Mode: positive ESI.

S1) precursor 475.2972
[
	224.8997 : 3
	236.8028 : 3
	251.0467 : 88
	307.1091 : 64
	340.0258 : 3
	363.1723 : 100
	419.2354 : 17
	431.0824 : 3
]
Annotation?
Tentatively bis(2,4-ditert-butylphenyl) hydrogen phosphate, CC(C)(C)c1ccc(OP(=O)(O)Oc2ccc(C(C)(C)C)cc2C(C)(C)C)c(C(C)(C)C)c1 (C28H43O4P, [M+H]+). Likely class: Organic phosphoric acids and derivatives. Estimated probability 0.59. Observed at 9.7 min.
Annotated peaks: 251.0467 = C12H12O4P+ | 307.1091 = C16H20O4P+ | 363.1723 = C20H28O4P+ | 419.2354 = C24H36O4P+ loss of C4H8
Possible structures for C28H43O4P [M+H]+ (probability): bis(2,4-ditert-butylphenyl) hydrogen phosphate, CC(C)(C)c1ccc(OP(=O)(O)Oc2ccc(C(C)(C)C)cc2C(C)(C)C)c(C(C)(C)C)c1 (59%) | not listed (41%)

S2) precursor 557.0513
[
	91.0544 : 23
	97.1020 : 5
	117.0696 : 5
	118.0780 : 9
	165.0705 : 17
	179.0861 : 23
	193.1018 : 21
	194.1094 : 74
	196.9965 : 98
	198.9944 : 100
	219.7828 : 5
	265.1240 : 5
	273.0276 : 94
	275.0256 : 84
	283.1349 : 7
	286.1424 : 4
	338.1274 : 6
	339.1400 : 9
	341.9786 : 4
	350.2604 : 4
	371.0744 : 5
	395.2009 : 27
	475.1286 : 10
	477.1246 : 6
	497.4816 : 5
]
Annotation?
Small ions: 117.0696 C9H9+, 91.0544 C7H7+. Possible markers: 91.0544 (benzyl or tropylium). Observed at 11.2 min.

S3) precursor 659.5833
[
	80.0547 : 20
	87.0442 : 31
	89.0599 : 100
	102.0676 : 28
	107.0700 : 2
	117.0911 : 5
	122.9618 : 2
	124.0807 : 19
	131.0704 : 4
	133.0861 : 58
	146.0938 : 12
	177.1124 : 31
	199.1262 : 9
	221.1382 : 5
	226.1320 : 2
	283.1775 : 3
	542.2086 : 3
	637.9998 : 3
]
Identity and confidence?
Small ions: 89.0599 C4H9O2+, 87.0442 C4H7O2+. Possible markers: 89.0599 (polyethylene glycol unit). Observed at 7.5 min.

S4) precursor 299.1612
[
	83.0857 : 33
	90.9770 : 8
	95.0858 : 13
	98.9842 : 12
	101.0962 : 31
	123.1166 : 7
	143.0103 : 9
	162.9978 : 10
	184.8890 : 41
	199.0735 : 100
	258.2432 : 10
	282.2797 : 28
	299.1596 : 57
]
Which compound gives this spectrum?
Small ions: 123.1166 C9H15+, 95.0858 C7H11+, 83.0857 C6H11+. Observed at 10.4 min.

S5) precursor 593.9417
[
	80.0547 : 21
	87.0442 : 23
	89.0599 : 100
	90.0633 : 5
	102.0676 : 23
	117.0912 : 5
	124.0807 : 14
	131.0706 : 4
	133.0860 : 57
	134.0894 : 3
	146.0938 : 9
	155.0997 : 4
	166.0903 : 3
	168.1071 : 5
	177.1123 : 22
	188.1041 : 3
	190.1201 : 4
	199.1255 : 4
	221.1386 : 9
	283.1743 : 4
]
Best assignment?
Small ions: 89.0599 C4H9O2+, 87.0442 C4H7O2+. Possible markers: 89.0599 (polyethylene glycol unit). Observed at 7.5 min.

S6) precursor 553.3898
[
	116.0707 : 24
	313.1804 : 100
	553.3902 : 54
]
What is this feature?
Best ion formula, uncertain: C32H55N2NaO2P+. This scan alone may not settle the call. Estimated probability 0.73. Observed at 11.1 min.

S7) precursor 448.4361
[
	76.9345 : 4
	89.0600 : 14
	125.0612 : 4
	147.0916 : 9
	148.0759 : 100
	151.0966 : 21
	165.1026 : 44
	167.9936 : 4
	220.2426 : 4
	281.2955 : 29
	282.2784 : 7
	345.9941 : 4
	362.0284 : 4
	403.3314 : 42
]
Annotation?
Best ion formula, uncertain: C26H58NO4+. Observed at 11.3 min.

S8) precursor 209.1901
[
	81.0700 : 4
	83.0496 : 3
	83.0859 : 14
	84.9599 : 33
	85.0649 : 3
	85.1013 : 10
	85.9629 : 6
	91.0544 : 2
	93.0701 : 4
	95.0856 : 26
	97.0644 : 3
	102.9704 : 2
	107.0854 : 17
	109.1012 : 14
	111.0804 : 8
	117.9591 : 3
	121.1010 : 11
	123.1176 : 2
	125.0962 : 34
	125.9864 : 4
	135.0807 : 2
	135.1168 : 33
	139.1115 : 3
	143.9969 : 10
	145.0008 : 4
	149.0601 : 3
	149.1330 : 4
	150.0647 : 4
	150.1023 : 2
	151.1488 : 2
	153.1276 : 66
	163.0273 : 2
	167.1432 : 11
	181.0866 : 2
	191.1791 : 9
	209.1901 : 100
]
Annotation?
The ion is C14H25O+. Estimated probability 1.00. Observed at 9.4 min.
Annotated peaks: 81.0700 = C6H9+ | 83.0496 = C5H7O+ | 83.0859 = C6H11+ | 85.0649 = C5H9O+ | 85.1013 = C6H13+ | 93.0701 = C7H9+ | 95.0856 = C7H11+ | 107.0854 = C8H11+ | 109.1012 = C8H13+ | 111.0804 = C7H11O+ loss of C7H14 | 121.1010 = C9H13+ loss of C5H12O | 125.0962 = C8H13O+ loss of C6H12 | 135.1168 = C10H15+ loss of C4H10O | 139.1115 = C9H15O+ loss of C5H10 | 149.1330 = C11H17+ loss of C3H8O | 153.1276 = C10H17O+ loss of C4H8 | 167.1432 = C11H19O+ loss of C3H6 | 191.1791 = C14H23+ loss of H2O | 209.1901 = C14H25O+ precursor
Possible structures for C14H26O2 [M+H-H2O]+ (probability): 2,4,7,9-Tetramethyl-5-decyne-4,7-diol, CC(C)CC(C)(O)C#CC(C)(O)CC(C)C (30%) | not listed (70%)

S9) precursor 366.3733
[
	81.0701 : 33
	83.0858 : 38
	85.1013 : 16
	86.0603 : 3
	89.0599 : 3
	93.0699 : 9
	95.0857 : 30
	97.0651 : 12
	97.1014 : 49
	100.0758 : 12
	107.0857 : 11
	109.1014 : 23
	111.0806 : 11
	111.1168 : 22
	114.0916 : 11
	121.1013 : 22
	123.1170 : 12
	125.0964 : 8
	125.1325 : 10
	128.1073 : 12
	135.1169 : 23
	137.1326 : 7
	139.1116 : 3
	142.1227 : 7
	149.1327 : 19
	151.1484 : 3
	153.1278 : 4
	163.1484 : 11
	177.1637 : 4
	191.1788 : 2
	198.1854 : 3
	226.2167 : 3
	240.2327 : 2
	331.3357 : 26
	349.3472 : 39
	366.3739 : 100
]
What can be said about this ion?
Likely formula C24H47NO ([M+H]+, ion C24H48NO+). Likely class: Fatty Acyls. Estimated probability 0.93. Observed at 11.3 min.
Annotated peaks: 81.0701 = C6H9+ | 83.0858 = C6H11+ | 85.1013 = C6H13+ | 86.0603 = C4H8NO+ | 93.0699 = C7H9+ | 95.0857 = C7H11+ | 97.0651 = C6H9O+ | 97.1014 = C7H13+ | 100.0758 = C5H10NO+ | 107.0857 = C8H11+ | 109.1014 = C8H13+ | 111.0806 = C7H11O+ | 111.1168 = C8H15+ | 114.0916 = C6H12NO+ | 121.1013 = C9H13+ | 123.1170 = C9H15+ | 125.0964 = C8H13O+ | 125.1325 = C9H17+ | 128.1073 = C7H14NO+ | 135.1169 = C10H15+ | 137.1326 = C10H17+ | 139.1116 = C9H15O+ | 142.1227 = C8H16NO+ | 149.1327 = C11H17+ | 151.1484 = C11H19+ | 153.1278 = C10H17O+ | 163.1484 = C12H19+ | 177.1637 = C13H21+ | 191.1788 = C14H23+ | 198.1854 = C12H24NO+ | 226.2167 = C14H28NO+ | 240.2327 = C15H30NO+ | 331.3357 = C24H43+ loss of H2O + NH3 | 349.3472 = C24H45O+ loss of NH3 | 366.3739 = C24H48NO+ precursor

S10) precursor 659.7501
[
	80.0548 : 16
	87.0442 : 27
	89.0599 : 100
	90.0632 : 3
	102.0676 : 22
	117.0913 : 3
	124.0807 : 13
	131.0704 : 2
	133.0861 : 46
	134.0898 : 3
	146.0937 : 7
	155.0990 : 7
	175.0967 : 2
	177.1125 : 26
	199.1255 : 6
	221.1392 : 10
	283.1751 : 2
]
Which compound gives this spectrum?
Small ions: 89.0599 C4H9O2+, 87.0442 C4H7O2+. Possible markers: 89.0599 (polyethylene glycol unit). Observed at 7.5 min.

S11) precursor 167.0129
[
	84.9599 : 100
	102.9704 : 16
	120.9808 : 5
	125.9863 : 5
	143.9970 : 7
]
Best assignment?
Likely inorganic or metal-containing ion. Estimated probability 0.80. Observed at 9.6 min.

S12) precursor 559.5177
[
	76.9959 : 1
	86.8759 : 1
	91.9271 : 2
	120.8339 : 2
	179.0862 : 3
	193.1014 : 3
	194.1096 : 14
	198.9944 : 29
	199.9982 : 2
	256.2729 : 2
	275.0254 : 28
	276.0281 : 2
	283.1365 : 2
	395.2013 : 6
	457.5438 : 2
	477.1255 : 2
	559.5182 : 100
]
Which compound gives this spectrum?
The ion is C34H68N2NaO2+. This ion alone may not settle the call. Observed at 11.4 min.

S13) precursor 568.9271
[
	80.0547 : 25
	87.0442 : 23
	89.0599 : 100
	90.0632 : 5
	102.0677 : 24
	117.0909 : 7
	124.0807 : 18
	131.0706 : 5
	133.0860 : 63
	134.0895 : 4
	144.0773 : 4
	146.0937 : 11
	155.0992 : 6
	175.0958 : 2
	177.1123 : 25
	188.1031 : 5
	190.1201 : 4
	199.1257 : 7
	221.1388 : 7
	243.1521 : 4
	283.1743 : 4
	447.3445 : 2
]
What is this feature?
Small ions: 89.0599 C4H9O2+, 87.0442 C4H7O2+. Possible markers: 89.0599 (polyethylene glycol unit). Observed at 7.5 min.

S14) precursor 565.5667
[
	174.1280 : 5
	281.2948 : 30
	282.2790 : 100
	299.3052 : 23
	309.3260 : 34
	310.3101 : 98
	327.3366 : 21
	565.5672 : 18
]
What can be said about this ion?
Likely N-[2-(hexadecanoylamino)ethyl]octadecanamide, CCCCCCCCCCCCCCCCCC(=O)NCCNC(=O)CCCCCCCCCCCCCCC or a close isomer (C36H72N2O2, [M+H]+). Likely class: Fatty Acyls. Estimated probability 0.73. Observed at 10.5 min.
Annotated peaks: 174.1280 = C12H16N+ | 281.2948 = C18H37N2+ | 282.2790 = C18H36NO+ | 299.3052 = C18H39N2O+ | 309.3260 = C20H41N2+ | 310.3101 = C20H40NO+ | 327.3366 = C20H43N2O+ | 565.5672 = C36H73N2O2+ precursor
Possible structures for C36H72N2O2 [M+H]+ (probability): N-[2-(hexadecanoylamino)ethyl]octadecanamide, CCCCCCCCCCCCCCCCCC(=O)NCCNC(=O)CCCCCCCCCCCCCCC (73%) | not listed (27%)

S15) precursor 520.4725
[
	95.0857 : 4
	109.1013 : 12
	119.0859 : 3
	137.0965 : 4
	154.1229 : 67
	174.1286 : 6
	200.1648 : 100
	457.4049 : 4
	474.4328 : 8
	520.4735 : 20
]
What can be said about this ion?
Likely formula C33H61NO3 ([M+H]+, ion C33H62NO3+). Estimated probability 0.90. Observed at 11.0 min.
Annotated peaks: 95.0857 = C7H11+ | 109.1013 = C8H13+ | 154.1229 = C9H16NO+ | 174.1286 = C12H16N+ | 200.1648 = C11H22NO2+ | 474.4328 = C31H56NO2+ loss of C2H6O | 520.4735 = C33H62NO3+ precursor

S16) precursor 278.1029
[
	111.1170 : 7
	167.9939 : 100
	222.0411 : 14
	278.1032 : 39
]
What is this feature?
Likely formula C15H19NS2 ([M+H]+, ion C15H20NS2+). Estimated probability 0.85. Observed at 11.2 min.
Annotated peaks: 111.1170 = C8H15+ | 167.9939 = C7H6NS2+ | 222.0411 = C11H12NS2+ loss of C4H8 | 278.1032 = C15H20NS2+ precursor

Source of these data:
MS platform: Q-Exactive
Method: Q-Exactive LC-MS/MS
Run type: blank
Study: DOM Scripps Pier - 02162016
